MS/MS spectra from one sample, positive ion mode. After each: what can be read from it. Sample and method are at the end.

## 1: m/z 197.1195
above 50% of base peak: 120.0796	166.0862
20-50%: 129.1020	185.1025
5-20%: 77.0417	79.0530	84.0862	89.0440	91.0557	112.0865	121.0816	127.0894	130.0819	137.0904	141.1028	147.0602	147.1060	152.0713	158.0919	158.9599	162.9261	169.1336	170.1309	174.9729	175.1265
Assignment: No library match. Formula: undetermined. Elutes at 0.6 min.

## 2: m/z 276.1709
above 50% of base peak: 116.0689	120.0800 [C8H10N+]	136.0755 [C8H10NO+]	259.1440 [C15H19N2O2+ loss of NH3]	276.1713 [C15H22N3O2+ precursor]
20-50%: 91.0533 [C7H7+]
5-20%: 84.0801 [C5H10N+]	86.0585	86.0979	112.0743 [C6H10NO+]	119.0502 [C8H7O+]	119.0744	129.1020 [C6H13N2O+]	130.0648 [C9H8N+]	145.0651 [C10H9O+]	175.0857 [C10H11N2O+]	186.1262 [C13H16N+ loss of C2H6N2O2]	187.1367	214.1205	231.1457	260.1472
below 5%: 113.0779	118.0650 [C8H8N+]	121.0822	158.0827	203.0782	258.1412	262.1092
Assignment: Likely formula C15H21N3O2 ([M+H]+, ion C15H22N3O2+). Class: Carboxylic acids and derivatives. Elutes at 0.7 min.
Chance of each structure for C15H21N3O2 [M+H]+: 3-(4-aminobutyl)-6-benzylpiperazine-2,5-dione, NCCCCC1NC(=O)C(Cc2ccccc2)NC1=O, p=0.22 | CC(C)C1(C)N=C(C(N)Cc2ccc(O)cc2)NC1=O, p=0.06 | not listed, p=0.72

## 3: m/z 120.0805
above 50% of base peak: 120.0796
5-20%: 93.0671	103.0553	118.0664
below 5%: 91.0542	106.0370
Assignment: The ion is C8H10N+. Elutes at 0.5 min.

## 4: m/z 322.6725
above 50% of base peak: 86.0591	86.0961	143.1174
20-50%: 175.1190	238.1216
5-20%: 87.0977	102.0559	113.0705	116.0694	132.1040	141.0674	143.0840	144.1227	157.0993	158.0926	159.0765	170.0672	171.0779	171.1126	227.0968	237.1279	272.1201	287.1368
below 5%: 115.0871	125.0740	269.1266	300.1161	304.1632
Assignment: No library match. Formula: undetermined. Low-mass fragments fit 116.0694 C5H10NO2+, 113.0705 C5H9N2O+, 102.0559 C4H8NO2+, 86.0961 C5H12N+, 86.0591 C4H8NO+. Often a marker: 86.0961 (leucine or isoleucine immonium); isomers are possible. Elutes at 0.6 min.

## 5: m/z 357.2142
above 50% of base peak: 244.1295 [C10H18N3O4+]
20-50%: 86.0960 [C5H12N+]	147.0763 [C5H11N2O3+]	357.2161 [C16H29N4O5+ precursor]
5-20%: 84.0785	129.1030 [C6H13N2O+]	130.0504 [C5H8NO3+]	183.1523	185.1657 [C10H21N2O+]	211.1423 [C11H19N2O2+]	213.1604 [C11H21N2O2+]	227.1104	247.1272 [C10H19N2O5+]	261.1417
below 5%: 85.0897	102.0549 [C4H8NO2+]	116.0709 [C5H10NO2+]	118.0869	128.0609	148.0603	181.1057	185.1889 [C12H25O+]	189.0881	212.1343	228.1691	245.1292 [C14H17N2O2+]	246.1331	266.1161
Assignment: [M+H]+ of C16H28N4O5; a weak lead is Ile-Pro-Gln, CCC(C)C(N)C(=O)N1CCCC1C(=O)NC(CCC(N)=O)C(=O)O or something close to it. Elutes at 0.6 min.
Chance of each structure for C16H28N4O5 [M+H]+: Ile-Pro-Gln, CCC(C)C(N)C(=O)N1CCCC1C(=O)NC(CCC(N)=O)C(=O)O, p=0.07 | Leu-Pro-Gln, CC(C)CC(N)C(=O)N1CCCC1C(=O)NC(CCC(N)=O)C(=O)O, p=0.06 | not listed, p=0.87

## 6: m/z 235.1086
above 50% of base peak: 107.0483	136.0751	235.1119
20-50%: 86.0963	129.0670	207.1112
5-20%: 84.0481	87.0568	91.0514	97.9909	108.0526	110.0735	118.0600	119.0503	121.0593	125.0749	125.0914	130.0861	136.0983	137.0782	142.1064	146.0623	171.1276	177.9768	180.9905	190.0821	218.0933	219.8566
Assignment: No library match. Candidate ion formulas, none certain: C12H15N2O3+ (56% of fragment height). Low-mass fragments fit 86.0963 C5H12N+. Often a marker: 86.0963 (leucine or isoleucine immonium); isomers are possible. Elutes at 0.6 min.

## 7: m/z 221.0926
above 50% of base peak: 130.0654 [C9H8N+ loss of C2H5NO3]	175.0861 [C10H11N2O+ loss of CH2O2]
20-50%: 84.0803 [C5H10N+]	107.0477	132.0428	158.0558	176.0895
5-20%: 84.0394	108.0518	128.9382	131.0673	142.0550	149.0248	150.0254	156.0762	157.0742	166.9739	175.0352	175.1142	180.0440	204.0664 [C11H10NO3+ loss of NH3]
below 5%: 111.0471	174.9842	193.1286
Assignment: Likely formula C11H12N2O3 ([M+H]+, ion C11H13N2O3+). Elutes at 0.5 min.
Chance of each structure for C11H12N2O3 [M+H]+: Oxindolylalanine, NC(CC1C(=O)Nc2ccccc21)C(=O)O, p=0.12 | 2-hydroxy-tryptophan, NC(Cc1c(O)[nH]c2ccccc12)C(=O)O, p=0.06 | not listed, p=0.82

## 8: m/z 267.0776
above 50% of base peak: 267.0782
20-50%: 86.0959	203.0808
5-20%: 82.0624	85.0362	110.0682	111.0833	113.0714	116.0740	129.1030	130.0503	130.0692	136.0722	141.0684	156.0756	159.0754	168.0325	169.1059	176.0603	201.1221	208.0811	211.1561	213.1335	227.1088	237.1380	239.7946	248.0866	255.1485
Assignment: Best ion formula, uncertain: C10H16N2NaO3S+. Another ion of the same compound would help confirm this. Elutes at 0.5 min.

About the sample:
Species named by the depositors: Homo sapiens
Mass spectrometer: maXis
Study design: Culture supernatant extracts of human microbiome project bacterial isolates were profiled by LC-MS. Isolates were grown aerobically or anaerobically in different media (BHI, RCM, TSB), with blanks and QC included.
Material: culture supernatant
Setting: aerobic
Method: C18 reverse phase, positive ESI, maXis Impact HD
Extract: SPE, 100% methanol elution
Medium: brain heart infusion broth
Strain: Lactobacillus rhamnosus LMS2-1
Study: HMP cultures full set
Tags: bacteria, cultures, gut
